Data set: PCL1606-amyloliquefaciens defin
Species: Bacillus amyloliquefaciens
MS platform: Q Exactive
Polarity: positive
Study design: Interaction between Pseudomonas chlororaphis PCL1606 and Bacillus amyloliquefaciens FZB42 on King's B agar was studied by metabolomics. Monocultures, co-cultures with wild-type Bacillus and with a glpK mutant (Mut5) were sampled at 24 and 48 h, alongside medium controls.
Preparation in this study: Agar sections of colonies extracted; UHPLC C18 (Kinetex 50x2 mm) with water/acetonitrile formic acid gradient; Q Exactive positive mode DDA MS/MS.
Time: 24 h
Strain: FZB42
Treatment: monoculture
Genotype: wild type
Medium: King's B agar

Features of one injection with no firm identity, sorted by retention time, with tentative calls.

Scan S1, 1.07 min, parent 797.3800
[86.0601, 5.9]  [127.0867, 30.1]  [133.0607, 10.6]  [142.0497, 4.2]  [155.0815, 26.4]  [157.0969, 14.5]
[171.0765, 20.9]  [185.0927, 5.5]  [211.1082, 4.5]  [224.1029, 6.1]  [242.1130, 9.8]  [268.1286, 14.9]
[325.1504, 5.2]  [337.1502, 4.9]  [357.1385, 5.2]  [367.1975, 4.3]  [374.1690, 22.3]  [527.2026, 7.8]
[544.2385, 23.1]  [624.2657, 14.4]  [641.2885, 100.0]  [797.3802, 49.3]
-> Tentative composition C33H53N10O13+.
Assigned peaks: 86.0601: C4H8NO+; 127.0867: C6H11N2O+; 133.0607: C4H9N2O3+; 142.0497: C6H8NO3+; 155.0815: C7H11N2O2+; 157.0969: C7H13N2O2+; 171.0765: C7H11N2O3+; 185.0927: C8H13N2O3+; 211.1082: C10H15N2O3+; 224.1029: C10H14N3O3+; 242.1130: C10H16N3O4+; 268.1286: C12H18N3O4+; 527.2026: C27H31N2O9+; 797.3802: precursor
Chance of each structure for C33H52N10O13 [M+H]+: CC(C)C(N)C(=O)NCC(=O)N1CCCC1C(=O)N1CC(O)CC1C(=O)NCC(=O)N1CCCC1C(=O)NC(CO)C(=O)NCC(=O)NC(CC(N)=O)C(=O)O (in silico) (0.13); other (0.87)

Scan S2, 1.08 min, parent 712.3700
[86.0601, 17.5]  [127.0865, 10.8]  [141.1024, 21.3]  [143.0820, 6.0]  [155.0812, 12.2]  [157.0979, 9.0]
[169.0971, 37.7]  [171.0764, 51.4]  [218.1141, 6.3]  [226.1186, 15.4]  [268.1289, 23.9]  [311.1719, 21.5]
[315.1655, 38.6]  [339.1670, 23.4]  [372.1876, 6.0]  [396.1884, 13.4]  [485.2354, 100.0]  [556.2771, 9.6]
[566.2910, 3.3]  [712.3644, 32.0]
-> Fragments with one fitting formula: 171.0764 C7H11N2O3+, 143.0820 C6H11N2O2+, 141.1024 C7H13N2O+, 86.0601 C4H8NO+. No formula scored well. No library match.

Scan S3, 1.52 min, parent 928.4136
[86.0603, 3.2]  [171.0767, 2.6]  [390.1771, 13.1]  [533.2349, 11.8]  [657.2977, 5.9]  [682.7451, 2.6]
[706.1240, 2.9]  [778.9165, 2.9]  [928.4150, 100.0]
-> Fragments with one fitting formula: 171.0767 C7H11N2O3+, 86.0603 C4H8NO+. No formula scored well. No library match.

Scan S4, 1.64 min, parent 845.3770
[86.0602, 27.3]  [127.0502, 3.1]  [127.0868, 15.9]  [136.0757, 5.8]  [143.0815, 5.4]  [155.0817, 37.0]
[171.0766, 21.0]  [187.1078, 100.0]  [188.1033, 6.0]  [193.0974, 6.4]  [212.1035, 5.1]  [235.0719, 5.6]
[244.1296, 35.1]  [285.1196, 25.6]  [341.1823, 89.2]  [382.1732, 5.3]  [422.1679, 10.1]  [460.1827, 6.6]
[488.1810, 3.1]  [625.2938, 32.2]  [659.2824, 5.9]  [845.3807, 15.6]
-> Ion C37H53N10O13+, likely [M+H]+ of C37H52N10O13; structure open.
Assigned peaks: 86.0602: C4H8NO+; 127.0868: C6H11N2O+; 136.0757: C8H10NO+; 143.0815: C6H11N2O2+; 155.0817: C7H11N2O2+; 171.0766: C7H11N2O3+; 187.1078: C8H15N2O3+; 188.1033: C7H14N3O3+; 193.0974: C10H13N2O2+; 212.1035: C9H14N3O3+; 625.2938: C26H41N8O10+; 845.3807: precursor
Chance of each structure for C37H52N10O13 [M+H]+: CC(NC(=O)C1CCCN1C(=O)CNC(=O)C1CCCN1C(=O)C(CC(N)=O)NC(=O)CNC(=O)C1CC(O)CN1C(=O)C(Cc1ccc(O)cc1)NC(=O)CN)C(=O)O (in silico) (0.10); other (0.90)

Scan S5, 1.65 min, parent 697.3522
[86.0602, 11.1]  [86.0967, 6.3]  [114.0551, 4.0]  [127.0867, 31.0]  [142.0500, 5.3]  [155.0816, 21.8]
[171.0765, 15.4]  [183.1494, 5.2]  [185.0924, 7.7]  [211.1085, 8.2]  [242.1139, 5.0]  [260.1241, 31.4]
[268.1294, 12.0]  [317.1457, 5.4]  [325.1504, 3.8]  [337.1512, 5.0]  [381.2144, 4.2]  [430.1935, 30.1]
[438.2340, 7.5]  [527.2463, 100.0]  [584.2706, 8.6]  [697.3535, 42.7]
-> Ion C30H49N8O11+, likely [M+H]+ of C30H48N8O11; structure open. Class: Polypeptides.
Assigned peaks: 86.0602: C4H8NO+; 86.0967: C5H12N+; 114.0551: C5H8NO2+; 127.0867: C6H11N2O+; 142.0500: C6H8NO3+; 155.0816: C7H11N2O2+; 171.0765: C7H11N2O3+; 183.1494: C10H19N2O+; 185.0924: C8H13N2O3+; 211.1085: C10H15N2O3+; 242.1139: C10H16N3O4+; 260.1241: C10H18N3O5+; 268.1294: C12H18N3O4+; 430.1935: C17H28N5O8+; 527.2463: C22H35N6O9+; 697.3535: precursor

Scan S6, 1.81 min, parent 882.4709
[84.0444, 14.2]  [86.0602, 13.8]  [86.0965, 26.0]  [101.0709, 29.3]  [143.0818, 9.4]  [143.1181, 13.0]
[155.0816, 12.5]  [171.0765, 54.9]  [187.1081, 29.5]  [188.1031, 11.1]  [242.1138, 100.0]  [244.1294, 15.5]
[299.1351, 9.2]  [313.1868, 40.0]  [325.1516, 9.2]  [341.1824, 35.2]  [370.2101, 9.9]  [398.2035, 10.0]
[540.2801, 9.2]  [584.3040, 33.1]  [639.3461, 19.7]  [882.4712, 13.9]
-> Fragments with one fitting formula: 171.0765 C7H11N2O3+, 155.0816 C7H11N2O2+, 143.1181 C7H15N2O+, 143.0818 C6H11N2O2+, 101.0709 C4H9N2O+, 86.0965 C5H12N+, 86.0602 C4H8NO+, 84.0444 C4H6NO+. Often a marker: 86.0965 (leucine or isoleucine immonium); isomers are possible. No formula scored well. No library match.

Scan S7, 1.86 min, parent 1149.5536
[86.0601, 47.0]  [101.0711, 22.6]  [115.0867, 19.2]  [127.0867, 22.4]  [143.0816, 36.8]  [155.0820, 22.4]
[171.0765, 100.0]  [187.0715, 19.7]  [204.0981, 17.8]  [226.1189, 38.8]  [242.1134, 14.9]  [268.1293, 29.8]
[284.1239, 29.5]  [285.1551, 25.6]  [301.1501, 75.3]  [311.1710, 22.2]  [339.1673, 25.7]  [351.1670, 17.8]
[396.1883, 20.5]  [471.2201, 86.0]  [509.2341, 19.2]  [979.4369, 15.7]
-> Fragments with one fitting formula: 171.0765 C7H11N2O3+, 155.0820 C7H11N2O2+, 143.0816 C6H11N2O2+, 127.0867 C6H11N2O+, 115.0867 C5H11N2O+, 101.0711 C4H9N2O+, 86.0601 C4H8NO+. No formula scored well. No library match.

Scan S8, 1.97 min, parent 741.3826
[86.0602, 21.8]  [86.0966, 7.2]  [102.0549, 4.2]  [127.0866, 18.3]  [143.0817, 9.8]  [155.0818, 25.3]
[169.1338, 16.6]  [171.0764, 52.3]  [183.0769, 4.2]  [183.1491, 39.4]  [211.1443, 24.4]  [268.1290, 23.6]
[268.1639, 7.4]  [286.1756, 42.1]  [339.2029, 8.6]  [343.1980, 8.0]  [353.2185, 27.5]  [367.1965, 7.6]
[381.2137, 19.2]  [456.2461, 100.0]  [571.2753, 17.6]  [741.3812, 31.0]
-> Fragments with one fitting formula: 171.0764 C7H11N2O3+, 169.1338 C9H17N2O+, 155.0818 C7H11N2O2+, 143.0817 C6H11N2O2+, 127.0866 C6H11N2O+, 86.0966 C5H12N+, 86.0602 C4H8NO+. No formula scored well. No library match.

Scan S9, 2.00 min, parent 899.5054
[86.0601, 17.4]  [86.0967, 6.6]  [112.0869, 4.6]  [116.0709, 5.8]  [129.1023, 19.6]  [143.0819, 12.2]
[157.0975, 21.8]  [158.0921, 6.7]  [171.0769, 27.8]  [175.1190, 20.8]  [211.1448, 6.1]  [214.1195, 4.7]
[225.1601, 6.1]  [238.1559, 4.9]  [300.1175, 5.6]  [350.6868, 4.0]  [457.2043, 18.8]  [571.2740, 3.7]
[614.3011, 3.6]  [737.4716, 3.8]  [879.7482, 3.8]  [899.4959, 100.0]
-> Fragments with one fitting formula: 171.0769 C7H11N2O3+, 158.0921 C6H12N3O2+, 157.0975 C7H13N2O2+, 143.0819 C6H11N2O2+, 129.1023 C6H13N2O+, 116.0709 C5H10NO2+, 112.0869 C5H10N3+, 86.0967 C5H12N+, 86.0601 C4H8NO+. Often a marker: 86.0967 (leucine or isoleucine immonium); isomers are possible. No formula scored well. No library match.

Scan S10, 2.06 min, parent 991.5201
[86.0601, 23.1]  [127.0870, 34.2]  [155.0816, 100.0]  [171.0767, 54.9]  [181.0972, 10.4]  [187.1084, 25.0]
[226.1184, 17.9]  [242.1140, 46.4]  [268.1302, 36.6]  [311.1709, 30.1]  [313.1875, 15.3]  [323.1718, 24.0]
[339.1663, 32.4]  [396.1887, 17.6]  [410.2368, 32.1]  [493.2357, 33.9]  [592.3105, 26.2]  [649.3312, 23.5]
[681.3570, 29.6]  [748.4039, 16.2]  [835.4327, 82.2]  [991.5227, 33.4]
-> Tentative composition C44H71N12O14+.
Assigned peaks: 86.0601: C4H8NO+; 127.0870: C6H11N2O+; 155.0816: C7H11N2O2+; 171.0767: C7H11N2O3+; 181.0972: C9H13N2O2+; 187.1084: C8H15N2O3+; 226.1184: C10H16N3O3+; 410.2368: C14H32N7O7+; 991.5227: precursor

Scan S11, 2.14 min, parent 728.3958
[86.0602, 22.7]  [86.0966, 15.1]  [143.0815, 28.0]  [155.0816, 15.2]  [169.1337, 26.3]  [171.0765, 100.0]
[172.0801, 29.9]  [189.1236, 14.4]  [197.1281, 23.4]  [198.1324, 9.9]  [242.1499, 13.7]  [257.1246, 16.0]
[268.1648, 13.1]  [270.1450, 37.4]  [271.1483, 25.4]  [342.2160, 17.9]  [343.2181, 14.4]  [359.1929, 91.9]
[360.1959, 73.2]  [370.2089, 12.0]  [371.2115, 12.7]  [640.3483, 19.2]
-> Ion C31H54N9O11+, likely [M+H]+ of C31H53N9O11; structure open.
Assigned peaks: 86.0602: C4H8NO+; 86.0966: C5H12N+; 143.0815: C6H11N2O2+; 155.0816: C7H11N2O2+; 169.1337: C9H17N2O+; 171.0765: C7H11N2O3+; 189.1236: C8H17N2O3+; 197.1281: C10H17N2O2+; 242.1499: C11H20N3O3+; 257.1246: C10H17N4O4+; 270.1450: C12H20N3O4+; 342.2160: C16H24N9+; 371.2115: C25H27N2O+

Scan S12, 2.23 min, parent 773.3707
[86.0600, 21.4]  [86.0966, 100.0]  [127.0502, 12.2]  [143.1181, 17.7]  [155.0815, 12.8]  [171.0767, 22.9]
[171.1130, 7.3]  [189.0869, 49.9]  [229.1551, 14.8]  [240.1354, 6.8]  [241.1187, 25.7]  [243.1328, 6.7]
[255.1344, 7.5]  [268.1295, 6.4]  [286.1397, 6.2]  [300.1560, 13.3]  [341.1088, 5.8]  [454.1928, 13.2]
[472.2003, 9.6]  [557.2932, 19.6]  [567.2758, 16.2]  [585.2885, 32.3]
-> Fragments with one fitting formula: 171.1130 C8H15N2O2+, 171.0767 C7H11N2O3+, 155.0815 C7H11N2O2+, 143.1181 C7H15N2O+, 127.0502 C5H7N2O2+, 86.0966 C5H12N+, 86.0600 C4H8NO+. Often a marker: 86.0966 (leucine or isoleucine immonium); isomers are possible. No formula scored well. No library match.

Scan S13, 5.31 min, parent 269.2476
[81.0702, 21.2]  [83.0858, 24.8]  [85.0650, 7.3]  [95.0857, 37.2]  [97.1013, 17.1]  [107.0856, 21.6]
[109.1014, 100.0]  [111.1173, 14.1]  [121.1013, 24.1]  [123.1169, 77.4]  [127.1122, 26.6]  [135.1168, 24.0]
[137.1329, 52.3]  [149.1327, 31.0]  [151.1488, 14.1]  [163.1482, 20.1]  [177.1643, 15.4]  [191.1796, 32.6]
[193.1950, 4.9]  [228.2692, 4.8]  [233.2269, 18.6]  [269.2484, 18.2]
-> Ion C17H33O2+, likely [M+H]+ of C17H32O2; structure open.
Assigned peaks: 81.0702: C6H9+; 83.0858: C6H11+; 85.0650: C5H9O+; 95.0857: C7H11+; 97.1013: C7H13+; 107.0856: C8H11+; 109.1014: C8H13+; 111.1173: C8H15+; 121.1013: C9H13+; 123.1169: C9H15+; 127.1122: C8H15O+; 135.1168: C10H15+; 137.1329: C10H17+; 151.1488: C11H19+; 191.1796: C14H23+ (C3H10O2 lost); 193.1950: C14H25+ (C3H8O2 lost); 233.2269: C17H29+ (2 H2O lost); 269.2484: precursor

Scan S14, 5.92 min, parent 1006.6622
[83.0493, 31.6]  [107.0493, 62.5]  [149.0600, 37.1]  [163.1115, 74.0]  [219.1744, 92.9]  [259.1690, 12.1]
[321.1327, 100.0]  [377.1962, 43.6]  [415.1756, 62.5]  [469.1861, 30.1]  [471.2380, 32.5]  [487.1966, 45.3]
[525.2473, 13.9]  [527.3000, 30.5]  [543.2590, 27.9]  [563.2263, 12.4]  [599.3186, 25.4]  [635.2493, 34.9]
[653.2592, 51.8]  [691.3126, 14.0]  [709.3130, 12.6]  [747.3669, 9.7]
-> Tentative composition C59H92NO12+.
Assigned peaks: 83.0493: C5H7O+; 107.0493: C7H7O+; 149.0600: C9H9O2+; 163.1115: C11H15O+; 219.1744: C15H23O+; 259.1690: C17H23O2+; 321.1327: C17H21O6+; 377.1962: C21H29O6+; 415.1756: C23H27O7+; 469.1861: C26H29O8+; 471.2380: C27H35O7+; 487.1966: C26H31O9+; 563.2263: C32H35O9+; 653.2592: C35H41O12+
Chance of each structure for C59H88O12 [M+NH4]+: CC(C)(C)c1cc(CCC(=O)OCC(COC(=O)CCO)(COC(=O)CCc2cc(C(C)(C)C)c(O)c(C(C)(C)C)c2)COC(=O)CCc2cc(C(C)(C)C)c(O)c(C(C)(C)C)c2)cc(C(C)(C)C)c1O (in silico) (0.10); other (0.90)

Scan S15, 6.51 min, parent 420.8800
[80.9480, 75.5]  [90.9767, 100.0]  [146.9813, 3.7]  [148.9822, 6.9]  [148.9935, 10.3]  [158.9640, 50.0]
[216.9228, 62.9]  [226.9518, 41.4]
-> Likely inorganic or metal-containing ion.

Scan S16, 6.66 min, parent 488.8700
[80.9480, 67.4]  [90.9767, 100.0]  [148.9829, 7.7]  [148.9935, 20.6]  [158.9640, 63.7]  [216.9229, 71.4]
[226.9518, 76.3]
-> Likely inorganic or metal-containing ion.

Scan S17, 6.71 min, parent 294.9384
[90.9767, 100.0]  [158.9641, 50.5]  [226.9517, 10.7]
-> Likely inorganic or metal-containing ion.
